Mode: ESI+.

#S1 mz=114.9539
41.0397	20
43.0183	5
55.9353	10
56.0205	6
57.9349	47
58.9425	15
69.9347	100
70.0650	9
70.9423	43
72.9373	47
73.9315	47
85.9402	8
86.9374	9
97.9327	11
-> Reads as inorganic or metal-containing ion. Confidence 0.80.

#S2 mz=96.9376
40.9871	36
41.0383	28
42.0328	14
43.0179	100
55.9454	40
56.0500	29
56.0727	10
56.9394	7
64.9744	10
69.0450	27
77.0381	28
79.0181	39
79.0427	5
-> Reads as inorganic or metal-containing ion. A better scan would help confirm this. Confidence 0.70.

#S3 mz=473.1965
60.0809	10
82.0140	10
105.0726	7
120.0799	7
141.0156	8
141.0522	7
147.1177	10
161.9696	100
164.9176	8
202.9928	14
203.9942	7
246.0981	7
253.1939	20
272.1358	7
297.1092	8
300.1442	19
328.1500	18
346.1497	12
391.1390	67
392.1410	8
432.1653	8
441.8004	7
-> Small ions: 120.0799 C8H10N+, 60.0809 C3H10N+.

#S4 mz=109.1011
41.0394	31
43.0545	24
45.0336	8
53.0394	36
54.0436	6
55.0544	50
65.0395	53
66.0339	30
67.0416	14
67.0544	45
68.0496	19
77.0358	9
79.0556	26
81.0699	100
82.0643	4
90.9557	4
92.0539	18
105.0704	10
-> Best ion formula, uncertain: C8H13+. This spectrum alone may not be enough to confirm it. Confidence 0.84.

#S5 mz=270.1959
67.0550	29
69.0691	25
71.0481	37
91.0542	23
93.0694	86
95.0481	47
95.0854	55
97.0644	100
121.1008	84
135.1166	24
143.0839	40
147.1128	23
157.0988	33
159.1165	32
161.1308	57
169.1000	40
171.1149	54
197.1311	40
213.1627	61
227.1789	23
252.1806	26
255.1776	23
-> Small ions: 159.1165 C12H15+, 135.1166 C10H15+, 121.1008 C9H13+, 95.0854 C7H11+, 93.0694 C7H9+, 91.0542 C7H7+, 69.0691 C5H9+.

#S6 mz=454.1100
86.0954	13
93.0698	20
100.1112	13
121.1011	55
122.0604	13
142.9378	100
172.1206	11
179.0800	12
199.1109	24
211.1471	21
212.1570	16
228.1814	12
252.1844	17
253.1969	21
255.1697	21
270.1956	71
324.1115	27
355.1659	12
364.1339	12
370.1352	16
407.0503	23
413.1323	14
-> Small ions: 122.0604 C7H8NO+, 121.1011 C9H13+, 100.1112 C6H14N+, 93.0698 C7H9+.

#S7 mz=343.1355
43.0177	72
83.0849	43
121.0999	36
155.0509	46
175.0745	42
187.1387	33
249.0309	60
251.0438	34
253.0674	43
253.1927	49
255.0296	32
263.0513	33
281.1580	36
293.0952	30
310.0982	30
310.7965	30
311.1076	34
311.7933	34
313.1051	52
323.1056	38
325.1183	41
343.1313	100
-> Small ions: 83.0849 C6H11+, 43.0177 C2H3O+.

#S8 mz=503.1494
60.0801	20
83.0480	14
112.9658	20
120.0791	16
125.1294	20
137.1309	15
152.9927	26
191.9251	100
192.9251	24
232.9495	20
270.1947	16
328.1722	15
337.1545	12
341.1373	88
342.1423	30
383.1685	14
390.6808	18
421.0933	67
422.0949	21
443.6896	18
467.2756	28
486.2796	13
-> Small ions: 60.0801 C3H10N+.

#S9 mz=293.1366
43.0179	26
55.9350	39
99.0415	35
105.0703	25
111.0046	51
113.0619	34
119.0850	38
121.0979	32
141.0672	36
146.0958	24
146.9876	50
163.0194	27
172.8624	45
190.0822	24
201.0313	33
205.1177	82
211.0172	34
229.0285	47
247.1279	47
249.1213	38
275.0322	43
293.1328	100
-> Small ions: 146.0958 C10H12N+, 119.0850 C9H11+, 105.0703 C8H9+, 43.0179 C2H3O+.

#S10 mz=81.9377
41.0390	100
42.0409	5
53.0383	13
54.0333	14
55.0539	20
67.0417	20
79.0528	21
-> No annotation.

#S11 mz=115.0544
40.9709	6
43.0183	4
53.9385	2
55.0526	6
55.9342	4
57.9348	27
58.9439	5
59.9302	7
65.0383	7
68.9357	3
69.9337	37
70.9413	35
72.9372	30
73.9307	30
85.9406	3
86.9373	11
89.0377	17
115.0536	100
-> Best ion formula, uncertain: C9H7+. This spectrum alone may not be enough to confirm it. Much of the strong signal is not assigned to this ion.

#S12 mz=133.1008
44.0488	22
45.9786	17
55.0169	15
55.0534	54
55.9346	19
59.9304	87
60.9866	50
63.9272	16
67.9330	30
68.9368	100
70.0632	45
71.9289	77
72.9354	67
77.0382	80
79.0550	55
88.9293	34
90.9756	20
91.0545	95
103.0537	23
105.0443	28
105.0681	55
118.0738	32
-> Neutral losses: C3H6 to 91.0545, C4H8 to 77.0382, C6H6 to 55.0534. Small ions: 103.0537 C8H7+, 91.0545 C7H7+, 77.0382 C6H5+, 55.0534 C4H7+.

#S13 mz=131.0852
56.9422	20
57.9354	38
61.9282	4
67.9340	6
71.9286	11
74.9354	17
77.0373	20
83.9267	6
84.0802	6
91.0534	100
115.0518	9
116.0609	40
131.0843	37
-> Best ion formula, uncertain: C10H11+. This spectrum alone may not be enough to confirm it. Confidence 0.84.

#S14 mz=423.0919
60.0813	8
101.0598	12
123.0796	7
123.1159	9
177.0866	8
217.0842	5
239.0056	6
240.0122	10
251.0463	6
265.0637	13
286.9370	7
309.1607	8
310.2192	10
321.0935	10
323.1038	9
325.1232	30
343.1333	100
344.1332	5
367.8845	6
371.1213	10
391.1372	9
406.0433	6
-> Small ions: 123.1159 C9H15+, 101.0598 C5H9O2+, 60.0813 C3H10N+.

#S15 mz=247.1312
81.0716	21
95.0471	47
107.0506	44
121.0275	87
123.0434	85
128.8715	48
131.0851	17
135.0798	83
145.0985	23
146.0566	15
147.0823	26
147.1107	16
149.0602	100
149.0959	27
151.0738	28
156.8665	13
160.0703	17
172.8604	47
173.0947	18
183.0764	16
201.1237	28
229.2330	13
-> Fragments: 149.0602 C9H9O2+, 123.0434 C7H7O2+, 121.0275 C7H5O2+. Best ion formula, uncertain: C15H19O3+.

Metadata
Sample origin: Homo sapiens
Mass spectrometer: 6545 Q-TOF LC/MS
Study: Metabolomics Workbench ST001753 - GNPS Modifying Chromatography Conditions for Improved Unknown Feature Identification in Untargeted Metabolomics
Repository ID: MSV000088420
